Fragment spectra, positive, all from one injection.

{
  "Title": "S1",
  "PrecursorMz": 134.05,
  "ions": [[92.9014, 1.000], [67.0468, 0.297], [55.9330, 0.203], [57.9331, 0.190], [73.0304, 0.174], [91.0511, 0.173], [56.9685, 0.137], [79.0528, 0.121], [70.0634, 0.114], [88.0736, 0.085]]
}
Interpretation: Reads as inorganic or metal-containing ion. This scan alone may not settle the call. Retention time: 534 s.

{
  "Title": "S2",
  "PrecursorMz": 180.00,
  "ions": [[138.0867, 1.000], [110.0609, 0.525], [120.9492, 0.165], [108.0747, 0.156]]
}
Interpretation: Reads as inorganic or metal-containing ion. This scan alone may not settle the call. Retention time: 541 s.

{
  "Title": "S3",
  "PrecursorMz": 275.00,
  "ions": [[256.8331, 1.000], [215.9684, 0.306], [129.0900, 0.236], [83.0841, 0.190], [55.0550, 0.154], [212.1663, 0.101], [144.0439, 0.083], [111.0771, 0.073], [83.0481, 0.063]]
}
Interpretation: Reads as inorganic or metal-containing ion. This scan alone may not settle the call. Retention time: 531 s.

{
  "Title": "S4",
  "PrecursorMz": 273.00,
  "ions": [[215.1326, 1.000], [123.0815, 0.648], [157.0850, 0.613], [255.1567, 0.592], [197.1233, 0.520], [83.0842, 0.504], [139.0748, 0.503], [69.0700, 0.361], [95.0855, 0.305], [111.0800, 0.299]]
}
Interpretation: Reads as inorganic or metal-containing ion. This scan alone may not settle the call. Retention time: 528 s.

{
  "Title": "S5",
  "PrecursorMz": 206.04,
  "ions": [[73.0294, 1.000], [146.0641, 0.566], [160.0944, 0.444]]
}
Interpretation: Reads as inorganic or metal-containing ion. This scan alone may not settle the call. Retention time: 552 s.

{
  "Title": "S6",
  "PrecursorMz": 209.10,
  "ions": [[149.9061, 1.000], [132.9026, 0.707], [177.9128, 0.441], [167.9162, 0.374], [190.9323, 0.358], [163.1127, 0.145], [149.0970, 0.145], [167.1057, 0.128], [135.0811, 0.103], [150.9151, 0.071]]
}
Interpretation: Reads as inorganic or metal-containing ion. Retention time: 530 s.

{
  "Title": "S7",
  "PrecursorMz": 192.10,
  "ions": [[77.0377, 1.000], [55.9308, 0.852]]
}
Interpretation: Reads as inorganic or metal-containing ion. This scan alone may not settle the call. Retention time: 555 s.

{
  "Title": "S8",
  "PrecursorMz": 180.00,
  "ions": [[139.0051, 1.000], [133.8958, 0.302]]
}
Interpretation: Reads as inorganic or metal-containing ion. This scan alone may not settle the call. Retention time: 528 s.

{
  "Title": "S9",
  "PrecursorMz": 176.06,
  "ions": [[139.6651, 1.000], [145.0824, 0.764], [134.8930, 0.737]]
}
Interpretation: Reads as inorganic or metal-containing ion. This scan alone may not settle the call. Retention time: 542 s.

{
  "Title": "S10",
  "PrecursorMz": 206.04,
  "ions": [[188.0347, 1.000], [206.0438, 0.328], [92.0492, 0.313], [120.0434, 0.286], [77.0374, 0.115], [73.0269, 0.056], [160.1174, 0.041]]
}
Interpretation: Reads as inorganic or metal-containing ion. This scan alone may not settle the call. Retention time: 534 s.

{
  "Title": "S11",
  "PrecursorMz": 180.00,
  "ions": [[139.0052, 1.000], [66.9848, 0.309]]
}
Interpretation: Reads as calcium adduct ion (CaC6H8N2S+). Retention time: 525 s.

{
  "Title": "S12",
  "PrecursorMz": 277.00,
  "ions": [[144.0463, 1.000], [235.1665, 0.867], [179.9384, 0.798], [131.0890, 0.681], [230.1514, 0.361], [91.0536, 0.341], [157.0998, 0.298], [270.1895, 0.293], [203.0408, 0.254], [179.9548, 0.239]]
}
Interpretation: Reads as inorganic or metal-containing ion. This scan alone may not settle the call. Retention time: 556 s.

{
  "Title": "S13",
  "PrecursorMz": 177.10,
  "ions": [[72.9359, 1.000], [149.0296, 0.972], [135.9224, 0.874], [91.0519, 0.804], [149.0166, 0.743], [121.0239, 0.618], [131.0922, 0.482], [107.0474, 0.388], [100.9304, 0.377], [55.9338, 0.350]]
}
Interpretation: Reads as inorganic or metal-containing ion. This scan alone may not settle the call. Retention time: 538 s.

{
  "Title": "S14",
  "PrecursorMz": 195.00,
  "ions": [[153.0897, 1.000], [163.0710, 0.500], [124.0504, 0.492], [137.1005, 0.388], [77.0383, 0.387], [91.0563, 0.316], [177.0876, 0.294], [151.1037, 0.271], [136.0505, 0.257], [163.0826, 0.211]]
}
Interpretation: No annotation. Retention time: 541 s.

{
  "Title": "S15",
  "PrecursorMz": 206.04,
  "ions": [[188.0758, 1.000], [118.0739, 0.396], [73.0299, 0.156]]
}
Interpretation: Reads as inorganic or metal-containing ion. This scan alone may not settle the call. Retention time: 550 s.

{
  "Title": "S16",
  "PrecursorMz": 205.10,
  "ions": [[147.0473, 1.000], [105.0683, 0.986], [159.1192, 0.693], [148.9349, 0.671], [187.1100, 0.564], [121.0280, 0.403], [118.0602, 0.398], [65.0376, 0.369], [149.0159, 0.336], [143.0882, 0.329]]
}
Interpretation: No annotation. Retention time: 535 s.

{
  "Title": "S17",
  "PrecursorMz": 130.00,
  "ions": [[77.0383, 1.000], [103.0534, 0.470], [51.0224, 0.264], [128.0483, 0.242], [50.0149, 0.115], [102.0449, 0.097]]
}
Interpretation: Reads as inorganic or metal-containing ion. This scan alone may not settle the call. Retention time: 517 s.

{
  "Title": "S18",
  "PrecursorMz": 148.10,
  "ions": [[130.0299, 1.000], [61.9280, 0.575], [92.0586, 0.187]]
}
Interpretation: Reads as inorganic or metal-containing ion. This scan alone may not settle the call. Retention time: 524 s.

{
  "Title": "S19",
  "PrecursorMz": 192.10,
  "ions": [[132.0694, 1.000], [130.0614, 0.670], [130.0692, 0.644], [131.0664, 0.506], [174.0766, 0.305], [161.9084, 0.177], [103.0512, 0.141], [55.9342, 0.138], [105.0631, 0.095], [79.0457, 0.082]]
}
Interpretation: Reads as inorganic or metal-containing ion. This scan alone may not settle the call. Retention time: 516 s.

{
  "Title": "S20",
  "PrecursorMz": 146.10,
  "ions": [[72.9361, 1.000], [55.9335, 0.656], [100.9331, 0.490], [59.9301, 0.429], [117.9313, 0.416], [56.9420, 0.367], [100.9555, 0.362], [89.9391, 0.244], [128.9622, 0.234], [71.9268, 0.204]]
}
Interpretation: Reads as inorganic or metal-containing ion. Retention time: 535 s.

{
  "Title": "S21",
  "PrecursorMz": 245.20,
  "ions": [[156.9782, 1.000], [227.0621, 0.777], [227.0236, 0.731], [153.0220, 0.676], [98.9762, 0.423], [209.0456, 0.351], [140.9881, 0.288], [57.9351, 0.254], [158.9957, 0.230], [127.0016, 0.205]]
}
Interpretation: Reads as inorganic or metal-containing ion. This scan alone may not settle the call. Retention time: 525 s.

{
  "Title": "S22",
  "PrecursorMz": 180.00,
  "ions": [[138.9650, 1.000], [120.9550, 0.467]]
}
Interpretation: Reads as inorganic or metal-containing ion. This scan alone may not settle the call. Retention time: 533 s.

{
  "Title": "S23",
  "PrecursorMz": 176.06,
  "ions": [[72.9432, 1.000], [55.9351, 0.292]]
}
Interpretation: Reads as inorganic or metal-containing ion. This scan alone may not settle the call. Retention time: 552 s.

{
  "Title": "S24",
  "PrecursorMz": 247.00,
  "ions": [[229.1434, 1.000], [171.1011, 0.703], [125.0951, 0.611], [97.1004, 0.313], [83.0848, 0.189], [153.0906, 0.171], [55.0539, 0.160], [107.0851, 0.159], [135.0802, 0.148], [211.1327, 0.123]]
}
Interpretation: Reads as inorganic or metal-containing ion. This scan alone may not settle the call. Retention time: 518 s.

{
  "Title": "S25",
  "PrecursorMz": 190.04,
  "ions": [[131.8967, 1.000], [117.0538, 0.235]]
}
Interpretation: Reads as inorganic or metal-containing ion. This scan alone may not settle the call. Retention time: 565 s.

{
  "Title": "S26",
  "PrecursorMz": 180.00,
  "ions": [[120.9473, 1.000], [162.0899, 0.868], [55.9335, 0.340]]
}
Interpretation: Reads as inorganic or metal-containing ion. This scan alone may not settle the call. Retention time: 543 s.

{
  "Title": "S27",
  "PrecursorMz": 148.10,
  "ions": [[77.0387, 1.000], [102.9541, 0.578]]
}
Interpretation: Reads as inorganic or metal-containing ion. This scan alone may not settle the call. Retention time: 529 s.

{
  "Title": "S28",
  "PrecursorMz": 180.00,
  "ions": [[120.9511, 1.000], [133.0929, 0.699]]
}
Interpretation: Reads as inorganic or metal-containing ion. This scan alone may not settle the call. Retention time: 548 s.

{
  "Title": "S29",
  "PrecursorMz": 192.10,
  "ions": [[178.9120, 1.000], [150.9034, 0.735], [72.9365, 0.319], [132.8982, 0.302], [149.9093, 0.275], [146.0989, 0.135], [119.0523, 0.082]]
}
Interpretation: Reads as inorganic or metal-containing ion. Retention time: 558 s.

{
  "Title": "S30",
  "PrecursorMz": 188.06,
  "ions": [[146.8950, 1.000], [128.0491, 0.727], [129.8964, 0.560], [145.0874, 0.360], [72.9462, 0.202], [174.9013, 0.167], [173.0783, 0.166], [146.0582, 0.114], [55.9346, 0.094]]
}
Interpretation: Reads as inorganic or metal-containing ion. This scan alone may not settle the call. Retention time: 542 s.

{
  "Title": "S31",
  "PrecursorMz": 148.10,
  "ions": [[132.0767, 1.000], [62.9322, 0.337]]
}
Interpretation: Reads as inorganic or metal-containing ion. This scan alone may not settle the call. Retention time: 560 s.

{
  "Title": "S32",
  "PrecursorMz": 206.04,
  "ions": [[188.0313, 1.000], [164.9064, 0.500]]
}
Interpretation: Reads as inorganic or metal-containing ion. This scan alone may not settle the call. Retention time: 542 s.

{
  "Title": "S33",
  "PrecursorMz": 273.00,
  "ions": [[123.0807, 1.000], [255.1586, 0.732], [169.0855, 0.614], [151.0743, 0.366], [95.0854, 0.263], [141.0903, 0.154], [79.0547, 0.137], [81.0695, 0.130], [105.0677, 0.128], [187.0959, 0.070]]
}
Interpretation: Reads as inorganic or metal-containing ion. This scan alone may not settle the call. Retention time: 565 s.

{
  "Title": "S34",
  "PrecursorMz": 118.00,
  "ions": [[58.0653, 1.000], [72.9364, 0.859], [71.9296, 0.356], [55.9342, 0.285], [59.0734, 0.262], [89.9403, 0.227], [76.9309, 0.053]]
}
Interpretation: Reads as inorganic or metal-containing ion. Retention time: 543 s.

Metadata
Species: Mus musculus
Acquired on: ABI Sciex 5600 TripleTOF
Study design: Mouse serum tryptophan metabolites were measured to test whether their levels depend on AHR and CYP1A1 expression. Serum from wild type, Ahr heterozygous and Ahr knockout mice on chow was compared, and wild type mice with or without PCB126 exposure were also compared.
Genotype: Ahr heterozygous (Ahr+/-)
Material: serum
Treatment: none (chow diet)
Run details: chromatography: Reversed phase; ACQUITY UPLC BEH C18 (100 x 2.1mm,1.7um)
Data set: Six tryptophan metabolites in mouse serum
